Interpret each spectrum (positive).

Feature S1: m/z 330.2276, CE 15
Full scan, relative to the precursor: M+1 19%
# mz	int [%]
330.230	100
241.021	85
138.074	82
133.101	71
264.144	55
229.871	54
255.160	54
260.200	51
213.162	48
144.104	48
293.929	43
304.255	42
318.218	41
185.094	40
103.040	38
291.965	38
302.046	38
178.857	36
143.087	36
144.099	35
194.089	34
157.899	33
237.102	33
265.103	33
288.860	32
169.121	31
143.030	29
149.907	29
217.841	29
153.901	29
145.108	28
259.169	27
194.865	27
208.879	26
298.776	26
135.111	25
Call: Tentative composition C17H32NO5+. This scan alone may not settle the call. Much of the strong signal is not assigned to this ion. Retention time: 330 s.

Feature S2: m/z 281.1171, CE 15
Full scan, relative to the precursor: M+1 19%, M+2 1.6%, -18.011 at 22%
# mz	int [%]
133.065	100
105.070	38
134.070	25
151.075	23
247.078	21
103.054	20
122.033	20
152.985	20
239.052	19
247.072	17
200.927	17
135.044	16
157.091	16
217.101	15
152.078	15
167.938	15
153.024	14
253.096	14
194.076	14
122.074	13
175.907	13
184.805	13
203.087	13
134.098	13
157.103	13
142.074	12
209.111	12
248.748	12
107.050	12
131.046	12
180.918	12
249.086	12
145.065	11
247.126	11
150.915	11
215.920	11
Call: Tentative composition C18H17O3+. Much of the strong signal is not assigned to this ion. Retention time: 330 s.

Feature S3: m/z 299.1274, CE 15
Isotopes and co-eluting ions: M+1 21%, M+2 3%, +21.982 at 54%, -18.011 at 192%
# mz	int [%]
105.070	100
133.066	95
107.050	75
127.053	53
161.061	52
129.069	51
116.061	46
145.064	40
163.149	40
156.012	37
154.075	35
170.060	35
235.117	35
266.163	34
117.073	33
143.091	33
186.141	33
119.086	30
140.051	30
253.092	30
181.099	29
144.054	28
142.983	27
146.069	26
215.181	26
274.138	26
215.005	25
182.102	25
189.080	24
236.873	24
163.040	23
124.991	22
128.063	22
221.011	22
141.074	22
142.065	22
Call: Tentative composition C18H19O4+. Much of the strong signal is not assigned to this ion. Retention time: 333 s.

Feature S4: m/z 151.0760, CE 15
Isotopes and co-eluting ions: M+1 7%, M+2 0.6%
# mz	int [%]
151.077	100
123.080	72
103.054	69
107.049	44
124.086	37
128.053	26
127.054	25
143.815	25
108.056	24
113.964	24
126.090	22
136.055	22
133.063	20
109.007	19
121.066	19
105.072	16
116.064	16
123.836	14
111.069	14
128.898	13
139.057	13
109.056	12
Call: Precursor loses CH2O to 121.066. Small ions: 121.066 C8H9O+. Retention time: 335 s.

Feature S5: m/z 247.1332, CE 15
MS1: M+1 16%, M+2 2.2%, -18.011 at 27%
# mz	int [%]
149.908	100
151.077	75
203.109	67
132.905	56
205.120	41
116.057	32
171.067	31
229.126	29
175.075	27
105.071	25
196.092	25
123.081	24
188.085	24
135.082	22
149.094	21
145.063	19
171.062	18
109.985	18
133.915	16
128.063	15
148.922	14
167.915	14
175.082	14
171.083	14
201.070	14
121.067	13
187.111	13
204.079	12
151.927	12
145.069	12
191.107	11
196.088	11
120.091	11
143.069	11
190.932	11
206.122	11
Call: Tentative composition C15H19O3+. Much of the strong signal is not assigned to this ion. Retention time: 335 s.

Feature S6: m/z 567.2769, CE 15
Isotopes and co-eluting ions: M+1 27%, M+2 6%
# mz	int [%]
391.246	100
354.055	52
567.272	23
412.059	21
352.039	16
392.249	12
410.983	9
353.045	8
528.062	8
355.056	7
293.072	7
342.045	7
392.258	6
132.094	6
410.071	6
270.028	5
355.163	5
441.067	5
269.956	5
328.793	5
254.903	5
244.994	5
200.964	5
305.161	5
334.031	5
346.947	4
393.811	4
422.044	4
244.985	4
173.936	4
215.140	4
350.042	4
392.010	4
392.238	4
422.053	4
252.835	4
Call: C27H44NaO11+; most likely C27H44O11 as [M+Na]+. No structure assigned. This scan alone may not settle the call. Confidence 0.84. Retention time: 337 s.
Fragment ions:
200.964 C4H2NaO8+
244.994 C8H5O9+
305.161 C14H25O7+
353.045 C13H14NaO10+
391.246 C21H36NaO5+ (loss of C6H8O6)
567.272 C27H44NaO11+ (precursor)

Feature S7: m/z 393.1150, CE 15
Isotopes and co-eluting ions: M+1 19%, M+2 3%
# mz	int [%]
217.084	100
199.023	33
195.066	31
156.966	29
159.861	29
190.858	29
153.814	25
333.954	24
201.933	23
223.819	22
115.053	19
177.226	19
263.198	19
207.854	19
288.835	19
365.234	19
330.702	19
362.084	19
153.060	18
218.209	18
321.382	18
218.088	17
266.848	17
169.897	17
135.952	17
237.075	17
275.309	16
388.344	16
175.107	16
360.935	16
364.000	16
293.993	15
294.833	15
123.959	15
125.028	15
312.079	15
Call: Tentative composition C17H22NaO9+. Much of the strong signal is not assigned to this ion. Retention time: 338 s.

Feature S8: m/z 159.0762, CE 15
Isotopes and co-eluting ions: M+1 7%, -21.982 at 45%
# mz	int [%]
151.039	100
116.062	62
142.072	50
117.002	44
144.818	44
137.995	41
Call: Tentative composition C6H11N2O3+. This scan alone may not settle the call. Much of the strong signal is not assigned to this ion. Retention time: 339 s.

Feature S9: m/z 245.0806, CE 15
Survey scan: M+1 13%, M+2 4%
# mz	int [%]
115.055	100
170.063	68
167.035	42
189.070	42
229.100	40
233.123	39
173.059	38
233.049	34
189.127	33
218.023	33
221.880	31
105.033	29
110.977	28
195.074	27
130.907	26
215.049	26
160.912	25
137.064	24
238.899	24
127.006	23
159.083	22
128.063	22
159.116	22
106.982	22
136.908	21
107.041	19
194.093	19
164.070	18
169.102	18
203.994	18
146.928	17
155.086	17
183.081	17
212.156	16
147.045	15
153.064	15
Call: Tentative composition C14H13O4+. Much of the strong signal is not assigned to this ion. Retention time: 339 s.

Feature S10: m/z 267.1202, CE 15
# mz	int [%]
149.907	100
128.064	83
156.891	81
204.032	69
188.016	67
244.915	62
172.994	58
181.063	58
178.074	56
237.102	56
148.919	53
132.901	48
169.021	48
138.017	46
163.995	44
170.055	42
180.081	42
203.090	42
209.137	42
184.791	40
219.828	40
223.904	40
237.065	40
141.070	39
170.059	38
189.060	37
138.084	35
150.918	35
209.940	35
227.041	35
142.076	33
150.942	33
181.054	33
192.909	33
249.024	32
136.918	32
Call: Tentative composition C14H19O5+. This scan alone may not settle the call. Much of the strong signal is not assigned to this ion. The spectrum may be mixed. Retention time: 340 s.

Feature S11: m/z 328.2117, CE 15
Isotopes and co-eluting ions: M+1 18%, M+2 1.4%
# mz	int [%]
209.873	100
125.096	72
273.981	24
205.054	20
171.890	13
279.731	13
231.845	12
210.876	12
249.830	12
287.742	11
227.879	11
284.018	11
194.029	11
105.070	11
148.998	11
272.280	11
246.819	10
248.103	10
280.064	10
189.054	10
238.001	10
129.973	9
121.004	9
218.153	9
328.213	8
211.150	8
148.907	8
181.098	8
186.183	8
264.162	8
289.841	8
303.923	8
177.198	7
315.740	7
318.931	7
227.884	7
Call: Tentative composition C17H30NO5+. This ion alone may not settle the call. Much of the strong signal is not assigned to this ion. Retention time: 343 s.

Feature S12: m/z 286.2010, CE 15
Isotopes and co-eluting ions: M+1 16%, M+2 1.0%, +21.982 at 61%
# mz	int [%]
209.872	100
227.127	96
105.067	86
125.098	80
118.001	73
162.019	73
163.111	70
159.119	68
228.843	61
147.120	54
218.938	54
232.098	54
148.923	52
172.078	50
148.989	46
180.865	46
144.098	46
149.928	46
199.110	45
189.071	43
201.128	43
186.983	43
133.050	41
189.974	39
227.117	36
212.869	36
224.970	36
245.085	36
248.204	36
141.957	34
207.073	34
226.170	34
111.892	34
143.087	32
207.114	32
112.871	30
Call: Tentative composition C15H28NO4+. This scan alone may not settle the call. Much of the strong signal is not assigned to this ion. Retention time: 343 s.

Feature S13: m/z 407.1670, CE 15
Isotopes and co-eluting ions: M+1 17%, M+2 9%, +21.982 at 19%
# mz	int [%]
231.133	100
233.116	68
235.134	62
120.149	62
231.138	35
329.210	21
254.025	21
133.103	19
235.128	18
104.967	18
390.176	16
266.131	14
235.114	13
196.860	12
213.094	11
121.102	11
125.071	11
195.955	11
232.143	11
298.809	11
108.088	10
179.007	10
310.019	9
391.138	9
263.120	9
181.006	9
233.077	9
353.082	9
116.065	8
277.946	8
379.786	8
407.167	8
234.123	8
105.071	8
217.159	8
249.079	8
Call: Tentative composition C19H28NaO8+. This ion alone may not settle the call. Much of the strong signal is not assigned to this ion. Retention time: 344 s.

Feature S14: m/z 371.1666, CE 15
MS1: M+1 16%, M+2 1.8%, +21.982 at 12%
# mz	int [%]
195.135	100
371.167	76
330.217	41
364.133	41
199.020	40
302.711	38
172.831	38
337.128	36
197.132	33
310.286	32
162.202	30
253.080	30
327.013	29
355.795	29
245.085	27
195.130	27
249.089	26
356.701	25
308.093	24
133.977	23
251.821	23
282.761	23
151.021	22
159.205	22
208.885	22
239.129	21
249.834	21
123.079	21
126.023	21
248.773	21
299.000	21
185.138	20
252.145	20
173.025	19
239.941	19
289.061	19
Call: Composition C16H28NaO8+; not identified further. This scan alone may not settle the call. Much of the strong signal is not assigned to this ion. Retention time: 346 s.

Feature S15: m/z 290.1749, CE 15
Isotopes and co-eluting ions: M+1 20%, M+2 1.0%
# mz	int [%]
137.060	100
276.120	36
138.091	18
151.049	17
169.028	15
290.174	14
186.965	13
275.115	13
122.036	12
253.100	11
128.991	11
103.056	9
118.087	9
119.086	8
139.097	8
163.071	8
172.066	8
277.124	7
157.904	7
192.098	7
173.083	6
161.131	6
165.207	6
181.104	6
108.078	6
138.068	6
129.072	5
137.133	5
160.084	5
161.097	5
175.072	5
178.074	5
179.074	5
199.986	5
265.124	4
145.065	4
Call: Tentative composition C17H24NO3+. Confidence 0.84. Retention time: 347 s.
Fragment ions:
103.056 C8H7+ (loss of C9H17NO3)
118.087 C5H12NO2+ (loss of C12H12O)
119.086 C9H11+ (loss of C8H13NO3)
137.060 C8H9O2+ (loss of C9H15NO)
137.133 C10H17+ (loss of C7H7NO3)
138.091 C8H12NO+ (loss of C9H12O2)
145.065 C10H9O+ (loss of C7H15NO2)
161.097 C11H13O+ (loss of C6H11NO2)
290.174 C17H24NO3+ (precursor)

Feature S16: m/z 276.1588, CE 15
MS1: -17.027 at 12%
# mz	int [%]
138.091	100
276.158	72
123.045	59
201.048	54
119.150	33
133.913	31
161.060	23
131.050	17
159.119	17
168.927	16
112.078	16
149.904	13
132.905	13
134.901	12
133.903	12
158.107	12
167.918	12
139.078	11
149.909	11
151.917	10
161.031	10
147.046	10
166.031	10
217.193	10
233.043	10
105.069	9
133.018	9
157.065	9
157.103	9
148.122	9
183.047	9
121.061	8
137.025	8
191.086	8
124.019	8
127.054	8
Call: Tentative composition C16H22NO3+. Much of the strong signal is not assigned to this ion. Retention time: 347 s.

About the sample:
Instrument: Waters SYNAPT G2-S
